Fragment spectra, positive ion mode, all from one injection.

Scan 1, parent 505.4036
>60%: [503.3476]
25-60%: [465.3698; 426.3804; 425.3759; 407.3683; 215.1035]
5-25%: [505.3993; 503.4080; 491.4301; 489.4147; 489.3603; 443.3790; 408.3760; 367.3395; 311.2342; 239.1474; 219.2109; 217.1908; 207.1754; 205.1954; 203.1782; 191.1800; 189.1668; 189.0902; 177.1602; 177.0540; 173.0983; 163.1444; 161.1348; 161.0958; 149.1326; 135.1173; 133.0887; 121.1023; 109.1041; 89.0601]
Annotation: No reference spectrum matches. No formula scored well. Fragments with one fitting formula: 163.1444 C7H19N2O2+, 135.1173 C10H15+, 89.0601 C4H9O2+. RT 13.7 min.

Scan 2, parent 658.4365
>60%: [177.0547 [C10H9O3+]; 173.0960 [C12H13O+]]
5-25%: [189.0917 [C12H13O2+]; 178.0592; 174.0980; 161.0963 [C11H13O+]; 145.0645 [C10H9O+]; 145.0280 [C9H5O2+]; 133.0648 [C9H9O+]; 131.0491 [C9H7O+]]
<5%: [607.3983; 579.4026 [C37H55O5+ loss of CH5NO3]; 321.1443; 145.1019 [C11H13+]]
Annotation: Likely formula C38H56O8 ([M+NH4]+, ion C38H60NO8+). (p = 0.74). RT 13.7 min.

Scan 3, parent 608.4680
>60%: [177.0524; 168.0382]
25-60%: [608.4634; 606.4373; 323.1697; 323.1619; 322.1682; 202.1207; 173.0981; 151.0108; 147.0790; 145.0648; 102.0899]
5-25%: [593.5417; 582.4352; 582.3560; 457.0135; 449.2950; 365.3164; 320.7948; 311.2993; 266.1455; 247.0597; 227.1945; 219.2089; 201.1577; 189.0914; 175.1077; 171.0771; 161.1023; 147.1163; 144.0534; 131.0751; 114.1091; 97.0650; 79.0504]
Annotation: Tentative composition C34H62N3O6+. Another ion of the same compound would help confirm this. RT 13.9 min.

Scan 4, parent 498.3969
>60%: [273.2582 [C20H33+]; 191.1062 [C12H15O2+]; 97.0651 [C6H9O+]]
25-60%: [217.1937; 209.1170 [C12H17O3+]; 173.0951; 163.1478 [C12H19+]; 149.1329; 145.1013 [C11H13+]; 135.0813 [C9H11O+]; 109.1016 [C8H13+]]
5-25%: [301.2533 [C21H33O+ loss of C11H19NO2]; 289.2533 [C20H33O+]; 274.2587; 271.2406; 210.1218; 203.1802 [C15H23+]; 192.1111; 191.1796 [C14H23+]; 189.1643 [C14H21+]; 177.1645 [C13H21+]; 165.1617; 161.1335 [C12H17+]; 147.1169; 137.1324 [C10H17+]; 137.0576; 135.1174 [C10H15+]; 123.1172 [C9H15+]; 121.1014; 119.0843; 119.0502 [C8H7O+]; 109.0632; 107.0854 [C8H11+]; 98.0715; 95.0859 [C7H11+]; 91.0536 [C7H7+]]
Annotation: Likely formula C32H48O3 ([M+NH4]+, ion C32H52NO3+). Likely class: Prenol lipids. (p = 0.88). RT 14.2 min.

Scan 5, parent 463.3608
>60%: [463.3556 [precursor]]
25-60%: [121.1010]
5-25%: [461.3068; 445.3441 [C30H46NaO+ loss of H2O]; 393.2819; 381.2810; 369.2811; 257.1583; 215.1769; 191.1081; 177.1631 [C13H21+]; 163.1503; 161.1353; 149.1310; 147.1177; 145.0989; 137.1303; 135.1161 [C10H15+]; 133.1010 [C10H13+]; 123.1179 [C9H15+]; 119.0865 [C9H11+]; 109.0999; 107.0840; 105.0724; 95.0845]
<5%: [419.3633; 417.3486; 281.2244; 271.2473; 259.1674 [C15H24NaO2+]; 187.1460; 171.1168 [C13H15+]; 159.1169 [C12H15+]; 146.1038; 122.1041; 93.0695 [C7H9+]]
Annotation: Likely formula C30H48O2 ([M+Na]+, ion C30H48NaO2+). Another ion of the same compound would help confirm this. (p = 0.81). RT 14.2 min.

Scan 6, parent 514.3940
>60%: [273.2573 [C20H33+]; 191.1064 [C12H15O2+]; 145.1010 [C11H13+]]
25-60%: [217.1951 [C16H25+]; 203.1792 [C15H23+]; 173.0971 [C12H13O+]; 163.1473; 149.1325; 121.1010; 109.1017 [C8H13+]]
5-25%: [274.2611; 218.1988; 204.1829; 192.1098; 191.1798 [C14H23+]; 189.1639 [C14H21+]; 177.1628; 175.1474 [C13H19+]; 165.1634 [C12H21+]; 161.1328 [C12H17+]; 151.1482 [C11H19+]; 147.1168; 146.1042; 137.1325 [C10H17+]; 135.1175 [C10H15+]; 135.0430; 123.1165 [C9H15+]; 119.0862 [C9H11+]; 111.1157; 107.0864 [C8H11+]; 105.0702 [C8H9+]; 95.0862 [C7H11+]; 93.0717; 91.0558; 83.0863 [C6H11+]; 81.0706 [C6H9+]]
Annotation: Likely formula C32H48O4 ([M+NH4]+, ion C32H52NO4+). (p = 0.88). RT 14.3 min.

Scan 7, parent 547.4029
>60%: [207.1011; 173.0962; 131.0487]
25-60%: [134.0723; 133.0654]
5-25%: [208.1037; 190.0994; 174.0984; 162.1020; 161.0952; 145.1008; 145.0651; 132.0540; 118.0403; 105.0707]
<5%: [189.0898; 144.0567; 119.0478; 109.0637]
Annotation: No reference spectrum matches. No formula scored well. Fragments with one fitting formula: 162.1020 C9H12N3+, 145.1008 C11H13+, 105.0707 C8H9+. RT 14.3 min.

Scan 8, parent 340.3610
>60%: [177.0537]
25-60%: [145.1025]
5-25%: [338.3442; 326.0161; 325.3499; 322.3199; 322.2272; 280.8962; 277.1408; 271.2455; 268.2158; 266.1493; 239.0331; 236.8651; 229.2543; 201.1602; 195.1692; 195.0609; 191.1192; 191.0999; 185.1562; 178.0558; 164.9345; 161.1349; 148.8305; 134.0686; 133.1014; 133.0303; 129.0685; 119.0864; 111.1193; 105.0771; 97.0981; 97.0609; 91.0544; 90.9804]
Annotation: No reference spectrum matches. No formula scored well. Fragments with one fitting formula: 133.1014 C10H13+, 119.0864 C9H11+, 91.0544 C7H7+. RT 14.3 min.

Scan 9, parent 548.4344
>60%: [173.0961 [C12H13O+]]
5-25%: [207.1024 [C12H15O3+]; 175.1106; 174.1002; 145.1013 [C11H13+]; 145.0679; 131.0495 [C9H7O+]]
Annotation: Tentative composition C33H58NO5+. (p = 0.58). RT 14.4 min.

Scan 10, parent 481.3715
>60%: [481.3653 [precursor]; 273.2572 [C20H33+]]
25-60%: [463.3579; 420.2972; 419.2897; 191.1786; 191.1077 [C12H15O2+]; 189.1610; 163.1482 [C12H19+]; 149.1325; 135.1171 [C10H15+]; 123.1172 [C9H15+]; 109.1010 [C8H13+]; 88.0762]
5-25%: [479.3880; 464.3626; 439.3572; 423.3679; 405.3495; 379.3347; 274.2622; 271.2410; 217.1920; 209.1178 [C12H17O3+]; 205.1927; 203.1827; 177.1636 [C13H21+]; 175.1499; 175.1097 [C10H16NaO+]; 161.1317 [C12H17+]; 147.1154; 137.1336 [C10H17+]; 135.0805 [C9H11O+]; 133.0653 [C9H9O+]; 97.0647 [C6H9O+]; 95.0863 [C7H11+]]
Annotation: Tentative composition C30H50NaO3+. Another ion of the same compound would help confirm this. (p = 0.71). RT 14.5 min.

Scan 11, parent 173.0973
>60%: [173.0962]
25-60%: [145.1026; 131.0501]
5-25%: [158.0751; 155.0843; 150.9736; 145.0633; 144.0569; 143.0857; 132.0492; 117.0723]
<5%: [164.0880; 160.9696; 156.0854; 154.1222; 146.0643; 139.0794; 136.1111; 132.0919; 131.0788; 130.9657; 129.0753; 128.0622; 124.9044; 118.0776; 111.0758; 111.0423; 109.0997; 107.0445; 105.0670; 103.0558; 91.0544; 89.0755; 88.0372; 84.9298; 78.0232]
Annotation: Tentative composition C12H13O+. Another ion of the same compound would help confirm this. RT 14.5 min.

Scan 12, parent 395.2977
>60%: [203.1797 [C15H23+ loss of C12H16O2]]
25-60%: [175.1115 [C12H15O+]; 147.1168]
5-25%: [395.2926 [precursor]; 204.1843; 177.1277 [C12H17O+]; 175.1495; 161.1319 [C12H17+]; 135.1162 [C10H15+]; 133.1013 [C10H13+]; 133.0649 [C9H9O+]; 123.1174 [C9H15+]; 121.1023; 119.0864 [C9H11+]; 109.1007 [C8H13+]; 107.0852 [C8H11+]; 107.0494 [C7H7O+]; 105.0701 [C8H9+]; 95.0863 [C7H11+]; 81.0703 [C6H9+]]
<5%: [93.0716]
Annotation: Tentative composition C27H39O2+. (p = 0.53). RT 14.5 min.

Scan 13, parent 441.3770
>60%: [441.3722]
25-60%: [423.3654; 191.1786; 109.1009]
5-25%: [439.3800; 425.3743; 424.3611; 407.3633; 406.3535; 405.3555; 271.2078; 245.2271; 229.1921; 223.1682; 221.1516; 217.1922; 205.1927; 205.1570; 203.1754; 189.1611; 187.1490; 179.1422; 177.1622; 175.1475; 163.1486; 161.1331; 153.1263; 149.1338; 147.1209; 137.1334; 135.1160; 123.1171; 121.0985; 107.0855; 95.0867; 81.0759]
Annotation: The ion is C30H49O2+. A better scan would help confirm this. RT 14.6 min.

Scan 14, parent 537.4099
>60%: [193.1221 [C12H17O2+]; 147.1166]
25-60%: [287.2386 [C20H31O+]; 175.1123 [C12H15O+]; 173.0962 [C12H13O+]; 147.0803 [C10H11O+]; 133.0641 [C9H9O+]]
5-25%: [479.3852; 299.3174; 269.2273 [C20H29+]; 259.2311; 243.2104 [C18H27+]; 227.1809; 207.1042 [C15H13N+•]; 203.1815; 194.1223; 189.0872; 177.1275 [C12H17O+]; 174.1012; 173.1249; 163.1471; 149.1294; 145.1028; 137.0595 [C8H9O2+]; 135.1178 [C10H15+]; 133.0871; 131.0508; 123.0448 [C7H7O2+]; 121.1004; 119.0857 [C9H11+]; 109.1052; 107.0855 [C8H11+]; 107.0514; 93.0692 [C7H9+]; 92.0595; 81.0725]
Annotation: Tentative composition C34H53N2O3+. Another ion of the same compound would help confirm this. (p = 0.78). RT 14.6 min.

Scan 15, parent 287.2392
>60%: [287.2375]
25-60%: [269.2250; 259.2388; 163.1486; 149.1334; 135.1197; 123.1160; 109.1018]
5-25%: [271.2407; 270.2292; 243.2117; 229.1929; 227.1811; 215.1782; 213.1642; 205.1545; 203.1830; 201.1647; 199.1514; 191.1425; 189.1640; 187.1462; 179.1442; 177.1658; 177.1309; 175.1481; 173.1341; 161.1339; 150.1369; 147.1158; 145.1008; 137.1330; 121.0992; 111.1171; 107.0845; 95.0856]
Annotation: The ion is C20H31O+. RT 14.6 min.

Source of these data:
Organism: Euphorbia hyssopifolia
Instrument: Maxis II q-TOF
Preparation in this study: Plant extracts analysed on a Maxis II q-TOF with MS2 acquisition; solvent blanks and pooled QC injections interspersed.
This injection: material: stem
Dataset: Various plant parts
MassIVE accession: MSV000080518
